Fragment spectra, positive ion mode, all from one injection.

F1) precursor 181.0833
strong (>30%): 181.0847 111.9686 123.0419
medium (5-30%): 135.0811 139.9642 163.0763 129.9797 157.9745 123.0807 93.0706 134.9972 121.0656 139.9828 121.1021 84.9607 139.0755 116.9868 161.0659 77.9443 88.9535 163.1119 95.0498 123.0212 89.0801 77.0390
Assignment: Best ion formula, uncertain: C8H14NaO3+. RT = 165 s

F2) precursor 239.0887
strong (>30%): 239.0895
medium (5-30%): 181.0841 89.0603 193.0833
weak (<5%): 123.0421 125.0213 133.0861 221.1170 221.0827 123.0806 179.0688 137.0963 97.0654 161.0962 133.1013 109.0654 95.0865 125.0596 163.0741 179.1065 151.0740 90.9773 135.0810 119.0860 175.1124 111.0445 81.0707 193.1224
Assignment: C10H16NaO5+; most likely C10H16O5 as [M+Na]+. No structure assigned. RT = 212 s

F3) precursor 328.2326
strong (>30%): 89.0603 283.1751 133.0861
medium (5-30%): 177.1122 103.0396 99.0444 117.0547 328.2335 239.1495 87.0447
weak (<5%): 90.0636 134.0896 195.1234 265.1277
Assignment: [M+NH4]+ of C14H30O7; best candidate, uncertain: CCOCCOCCOCCOCCOCCOCCO. Likely class: Organooxygen compounds. RT = 177 s.
Structure candidates for C14H30O7 [M+NH4]+, most likely first: CCOCCOCCOCCOCCOCCOCCO, p=0.62; none of these, p=0.38

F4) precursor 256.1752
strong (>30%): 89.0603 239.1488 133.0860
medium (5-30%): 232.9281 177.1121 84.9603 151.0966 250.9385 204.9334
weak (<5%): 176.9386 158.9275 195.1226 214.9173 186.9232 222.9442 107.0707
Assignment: Likely pentaethylene glycol, OCCOCCOCCOCCOCCO (C10H22O6, [M+NH4]+). RT = 131 s.
Structure candidates for C10H22O6 [M+NH4]+, most likely first: pentaethylene glycol, OCCOCCOCCOCCOCCO, p=0.90; none of these, p=0.10

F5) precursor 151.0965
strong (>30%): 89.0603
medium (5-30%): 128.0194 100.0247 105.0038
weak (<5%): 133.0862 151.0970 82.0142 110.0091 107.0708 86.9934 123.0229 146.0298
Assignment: Likely Triethylene glycol, OCCOCCOCCO (C6H14O4, [M+H]+). Likely class: Organooxygen compounds. RT = 81 s.
Structure candidates for C6H14O4 [M+H]+, most likely first: Triethylene glycol, OCCOCCOCCO, p=0.80; none of these, p=0.20

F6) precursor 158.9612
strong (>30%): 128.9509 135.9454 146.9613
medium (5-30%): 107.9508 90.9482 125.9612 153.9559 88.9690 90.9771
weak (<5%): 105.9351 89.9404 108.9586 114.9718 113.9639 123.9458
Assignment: Reads as inorganic or metal-containing ion. RT = 30 s

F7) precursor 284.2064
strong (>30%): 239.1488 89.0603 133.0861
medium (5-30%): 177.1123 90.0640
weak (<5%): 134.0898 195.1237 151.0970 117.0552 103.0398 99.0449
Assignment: [M+NH4]+ of C12H26O6; best candidate, uncertain: 3,6,9,12,15-Pentaoxaheptadecan-1-ol, CCOCCOCCOCCOCCOCCO. Likely class: Organooxygen compounds. RT = 145 s.
Structure candidates for C12H26O6 [M+NH4]+, most likely first: 3,6,9,12,15-Pentaoxaheptadecan-1-ol, CCOCCOCCOCCOCCOCCO, p=0.55; none of these, p=0.45

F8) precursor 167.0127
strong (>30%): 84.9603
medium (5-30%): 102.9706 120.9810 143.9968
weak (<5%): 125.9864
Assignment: Reads as inorganic or metal-containing ion. RT = 124 s

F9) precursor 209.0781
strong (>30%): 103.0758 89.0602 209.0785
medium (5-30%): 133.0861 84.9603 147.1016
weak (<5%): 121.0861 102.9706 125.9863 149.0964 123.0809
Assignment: Best ion formula, uncertain: C9H14NaO4+. RT = 175 s

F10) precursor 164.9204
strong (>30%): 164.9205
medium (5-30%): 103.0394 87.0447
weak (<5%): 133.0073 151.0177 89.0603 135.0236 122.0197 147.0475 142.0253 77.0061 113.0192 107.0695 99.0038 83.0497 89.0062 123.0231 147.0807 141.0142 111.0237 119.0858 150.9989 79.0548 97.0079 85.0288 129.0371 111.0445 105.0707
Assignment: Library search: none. No confident formula. RT = 43 s

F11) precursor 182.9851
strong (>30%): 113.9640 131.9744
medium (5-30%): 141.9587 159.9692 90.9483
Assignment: Reads as inorganic or metal-containing ion. RT = 31 s

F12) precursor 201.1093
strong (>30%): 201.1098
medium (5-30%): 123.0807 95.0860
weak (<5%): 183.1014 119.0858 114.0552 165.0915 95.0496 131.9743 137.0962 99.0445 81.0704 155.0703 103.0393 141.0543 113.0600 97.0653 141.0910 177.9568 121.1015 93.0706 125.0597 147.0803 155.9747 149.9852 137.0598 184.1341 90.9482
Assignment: Best ion formula, uncertain: C8H18NaO4+. Another ion of the same compound would help confirm this. RT = 165 s

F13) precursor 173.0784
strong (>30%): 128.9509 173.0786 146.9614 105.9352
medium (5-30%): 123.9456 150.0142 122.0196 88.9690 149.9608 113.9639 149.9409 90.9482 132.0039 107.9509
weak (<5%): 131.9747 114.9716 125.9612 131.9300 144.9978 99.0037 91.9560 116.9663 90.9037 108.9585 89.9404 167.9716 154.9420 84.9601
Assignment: Best ion formula, uncertain: C6H14NaO4+. This scan alone may not settle the call. Some main peaks are unassigned, so the spectrum may be mixed. RT = 57 s

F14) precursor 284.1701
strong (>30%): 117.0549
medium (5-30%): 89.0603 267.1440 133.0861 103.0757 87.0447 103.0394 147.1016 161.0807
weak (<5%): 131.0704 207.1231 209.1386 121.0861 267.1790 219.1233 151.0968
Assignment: [M+NH4]+ of C11H22O7; best candidate, uncertain: COC(=O)COCCOCCOCCOCCO. Likely class: Carboxylic acids and derivatives. RT = 206 s.
Structure candidates for C11H22O7 [M+NH4]+, most likely first: COC(=O)COCCOCCOCCOCCO, p=0.68; none of these, p=0.32

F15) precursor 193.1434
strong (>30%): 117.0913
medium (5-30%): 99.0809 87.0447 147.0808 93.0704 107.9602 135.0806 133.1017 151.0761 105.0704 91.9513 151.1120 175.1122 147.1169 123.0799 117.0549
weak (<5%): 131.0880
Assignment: C9H21O4+; most likely C9H20O4 as [M+H]+. No structure assigned. RT = 208 s

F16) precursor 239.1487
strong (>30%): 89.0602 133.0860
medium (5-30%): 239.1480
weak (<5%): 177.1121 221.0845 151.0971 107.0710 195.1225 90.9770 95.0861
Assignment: Likely pentaethylene glycol, OCCOCCOCCOCCOCCO (C10H22O6, [M+H]+). Likely class: Organooxygen compounds. RT = 102 s.
Structure candidates for C10H22O6 [M+H]+, most likely first: pentaethylene glycol, OCCOCCOCCOCCOCCO, p=0.89; none of these, p=0.11

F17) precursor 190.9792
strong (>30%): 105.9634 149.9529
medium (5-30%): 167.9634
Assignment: Reads as inorganic or metal-containing ion. RT = 34 s

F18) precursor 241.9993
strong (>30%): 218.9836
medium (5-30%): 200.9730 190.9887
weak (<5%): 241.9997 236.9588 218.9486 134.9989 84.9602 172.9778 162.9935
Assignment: Reads as inorganic or metal-containing ion. RT = 34 s

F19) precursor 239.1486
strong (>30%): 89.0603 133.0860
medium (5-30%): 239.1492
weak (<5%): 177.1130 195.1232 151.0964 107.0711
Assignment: Likely pentaethylene glycol, OCCOCCOCCOCCOCCO (C10H22O6, [M+H]+). Likely class: Organooxygen compounds. RT = 161 s.
Structure candidates for C10H22O6 [M+H]+, most likely first: pentaethylene glycol, OCCOCCOCCOCCOCCO, p=0.89; none of these, p=0.11

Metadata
Acquired on: Q Exactive
Study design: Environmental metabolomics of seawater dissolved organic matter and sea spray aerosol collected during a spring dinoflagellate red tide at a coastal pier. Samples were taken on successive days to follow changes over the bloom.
This injection: run type: blank; method: positive mode
Dataset: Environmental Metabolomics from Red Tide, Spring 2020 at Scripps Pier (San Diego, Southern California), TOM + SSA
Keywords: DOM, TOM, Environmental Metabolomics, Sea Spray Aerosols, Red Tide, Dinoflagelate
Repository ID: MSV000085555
